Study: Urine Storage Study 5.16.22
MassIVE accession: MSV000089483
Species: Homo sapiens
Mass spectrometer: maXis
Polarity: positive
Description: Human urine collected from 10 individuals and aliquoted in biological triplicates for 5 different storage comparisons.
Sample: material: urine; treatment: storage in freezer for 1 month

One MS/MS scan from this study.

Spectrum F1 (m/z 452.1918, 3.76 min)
[141.0197,30]; [169.0516,34]; [180.0791,112] C13H10N+; [190.0644,58] C14H8N+; [192.0779,69]; [196.0749,50] C13H10NO+; [205.0749,32]; [206.0827,91]; [207.0907,999] C14H11N2+; [208.0750,91]; [208.0910,78] C6H14N3O5+; [222.0770,34]; [223.0855,421] C14H11N2O+; [224.0899,44]; [235.0966,220] C14H11N4+; [251.0921,54]; [258.1017,67]; [276.1598,37]; [278.1740,43]; [294.1019,67]; [311.1281,82]; [332.0938,50]; [347.1048,110]; [355.1539,35]; [362.0932,27]; [375.1117,56]; [376.1220,39]; [391.1314,53].
Call: Tentative composition C23H26N5O5+. Confidence 0.54.
Possible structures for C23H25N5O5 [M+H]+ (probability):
CC(C)C(C(=O)O)N(Cc1ccc(-c2ccccc2-c2nn[nH]n2)cc1)C(=O)CCC(=O)O (in silico): 0.09
CCCC(=O)N(Cc1ccc(-c2ccccc2-c2nn[nH]n2)cc1)C(C(=O)O)C(C)C(=O)O (in silico): 0.03
none of these: 0.88
